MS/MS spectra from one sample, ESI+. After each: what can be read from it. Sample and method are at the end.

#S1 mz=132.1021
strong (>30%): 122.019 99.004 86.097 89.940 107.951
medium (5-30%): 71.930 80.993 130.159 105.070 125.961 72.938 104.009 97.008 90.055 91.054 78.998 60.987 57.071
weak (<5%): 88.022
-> Likely formula C6H13NO2 ([M+H]+, ion C6H14NO2+). Much of the strong signal is not assigned to this ion. Eluted at 127 s.

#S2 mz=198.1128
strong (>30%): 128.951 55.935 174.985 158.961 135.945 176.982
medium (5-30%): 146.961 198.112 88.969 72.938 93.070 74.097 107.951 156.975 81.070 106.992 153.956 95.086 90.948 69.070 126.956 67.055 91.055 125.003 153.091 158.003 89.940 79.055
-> Best ion formula, uncertain: C10H16NO3+. This scan alone may not settle the call. Much of the strong signal is not assigned to this ion. Eluted at 127 s.

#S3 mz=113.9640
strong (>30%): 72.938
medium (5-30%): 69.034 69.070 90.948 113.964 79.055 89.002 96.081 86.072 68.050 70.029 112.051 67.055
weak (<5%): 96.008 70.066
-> Likely iron adduct ion: FeC2H4NO+. This scan alone may not settle the call. Eluted at 126 s.

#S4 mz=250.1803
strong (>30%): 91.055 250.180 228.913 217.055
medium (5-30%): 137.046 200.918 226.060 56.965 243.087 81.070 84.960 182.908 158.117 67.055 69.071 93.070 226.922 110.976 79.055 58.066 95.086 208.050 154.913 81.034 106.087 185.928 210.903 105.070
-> Best ion formula, uncertain: C15H24NO2+. The call may need more than this one scan. Eluted at 128 s.

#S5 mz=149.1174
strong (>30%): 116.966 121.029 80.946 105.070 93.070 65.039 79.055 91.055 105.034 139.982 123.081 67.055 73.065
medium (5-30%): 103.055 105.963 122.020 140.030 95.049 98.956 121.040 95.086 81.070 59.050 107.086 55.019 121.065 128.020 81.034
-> Best ion formula, uncertain: C7H17O3+. The call may need more than this one scan. Eluted at 125 s.

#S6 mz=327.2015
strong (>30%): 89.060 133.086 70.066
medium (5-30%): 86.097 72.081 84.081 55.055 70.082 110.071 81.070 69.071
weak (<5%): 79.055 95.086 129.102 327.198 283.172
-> Low-mass fragments fit 133.086 C6H13O3+, 110.071 C5H8N3+, 89.060 C4H9O2+, 86.097 C5H12N+, 84.081 C5H10N+, 81.070 C6H9+, 72.081 C4H10N+, 70.066 C4H8N+, 69.071 C5H9+, 55.055 C4H7+. No formula scored well. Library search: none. Eluted at 129 s.

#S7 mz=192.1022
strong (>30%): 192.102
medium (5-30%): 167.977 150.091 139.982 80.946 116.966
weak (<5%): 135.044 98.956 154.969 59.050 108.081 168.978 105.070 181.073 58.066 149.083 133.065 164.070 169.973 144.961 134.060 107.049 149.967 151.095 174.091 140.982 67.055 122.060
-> Best ion formula, uncertain: C11H14NO2+. The call may need more than this one scan. Eluted at 127 s.

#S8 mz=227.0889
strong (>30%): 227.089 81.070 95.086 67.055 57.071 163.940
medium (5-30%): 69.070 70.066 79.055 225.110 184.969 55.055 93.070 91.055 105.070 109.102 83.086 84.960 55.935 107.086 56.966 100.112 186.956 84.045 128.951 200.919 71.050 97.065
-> Low-mass fragments fit 97.065 C6H9O+, 95.086 C7H11+, 91.055 C7H7+, 84.045 C4H6NO+, 83.086 C6H11+, 81.070 C6H9+, 71.050 C4H7O+, 69.070 C5H9+, 67.055 C5H7+, 57.071 C4H9+, 55.055 C4H7+. No formula scored well. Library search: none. Eluted at 125 s.

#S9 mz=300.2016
strong (>30%): 89.060 [C4H9O2+] 283.175 [C12H27O7+ loss of NH3] 70.066 133.086 [C6H13O3+ loss of C6H17NO4]
medium (5-30%): 69.070 [C5H9+] 86.097 84.081 74.060 95.086 [C7H11+] 81.070 [C6H9+] 57.071 [C4H9+] 72.081 67.055 [C5H7+] 177.112 268.128 55.055 [C4H7+] 83.086 [C6H11+] 84.045 278.897 243.083 284.178 129.102 79.055 [C6H7+]
weak (<5%): 276.901 84.960 162.103 81.034 [C5H5O+] 97.101 [C7H13+]
-> Best ion formula, uncertain: C12H30NO7+. This scan alone may not settle the call. Eluted at 125 s.

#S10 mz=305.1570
strong (>30%): 305.157 [C12H26NaO7+ precursor] 113.060 [C6H9O2+ loss of C6H17NaO5]
medium (5-30%): 69.034 [C4H5O+] 137.046 70.066 114.063
-> [M+Na]+ of C12H26O7, probably Hexaethylene glycol, OCCOCCOCCOCCOCCOCCO. This ion alone may not settle the call. Eluted at 126 s.

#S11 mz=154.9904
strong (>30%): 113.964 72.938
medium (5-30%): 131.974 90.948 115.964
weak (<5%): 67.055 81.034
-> Likely iron adduct ion: FeC4H7N2O+. Eluted at 128 s.

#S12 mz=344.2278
strong (>30%): 89.060 [C4H9O2+] 133.086 [C6H13O3+] 327.201 [C14H31O8+ loss of NH3] 70.066
medium (5-30%): 86.097 72.081 84.081 177.112 [C8H17O4+ loss of C6H17NO4] 84.045 137.046 [C4H9O5+] 129.102 110.071
-> Composition C14H34NO8+; not identified further. Class: Organooxygen compounds. This scan alone may not settle the call. Eluted at 128 s.

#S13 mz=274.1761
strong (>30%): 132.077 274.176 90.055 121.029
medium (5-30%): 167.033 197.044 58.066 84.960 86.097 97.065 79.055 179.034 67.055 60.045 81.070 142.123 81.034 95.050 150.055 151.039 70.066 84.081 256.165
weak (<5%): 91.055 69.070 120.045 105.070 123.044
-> Low-mass fragments fit 97.065 C6H9O+, 95.050 C6H7O+, 90.055 C3H8NO2+, 86.097 C5H12N+, 84.081 C5H10N+, 81.070 C6H9+, 81.034 C5H5O+, 79.055 C6H7+, 70.066 C4H8N+, 67.055 C5H7+, 60.045 C2H6NO+, 58.066 C3H8N+. No formula scored well. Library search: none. Eluted at 128 s.

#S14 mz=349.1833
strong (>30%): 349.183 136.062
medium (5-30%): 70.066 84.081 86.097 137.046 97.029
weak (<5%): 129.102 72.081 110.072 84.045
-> Low-mass fragments fit 137.046 C5H5N4O+, 110.072 C5H8N3+, 97.029 C5H5O2+, 86.097 C5H12N+, 84.081 C5H10N+, 72.081 C4H10N+, 70.066 C4H8N+. No formula scored well. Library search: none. Eluted at 128 s.

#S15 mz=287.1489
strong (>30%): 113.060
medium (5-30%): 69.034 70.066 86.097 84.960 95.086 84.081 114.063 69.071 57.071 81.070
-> Low-mass fragments fit 113.060 C6H9O2+, 95.086 C7H11+, 86.097 C5H12N+, 84.081 C5H10N+, 81.070 C6H9+, 70.066 C4H8N+, 69.071 C5H9+, 69.034 C4H5O+, 57.071 C4H9+. No formula scored well. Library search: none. Eluted at 125 s.

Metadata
Sample origin: Mus musculus
Instrument: Q Exactive
Preparation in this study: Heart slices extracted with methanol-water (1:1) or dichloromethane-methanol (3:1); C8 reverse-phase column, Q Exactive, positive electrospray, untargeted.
Method: C8 column, positive mode, Q Exactive
Latitude and longitude as deposited: 35.19 N, 97.44 W
Material: heart slices
Extract: methanol-water (1:1)
Data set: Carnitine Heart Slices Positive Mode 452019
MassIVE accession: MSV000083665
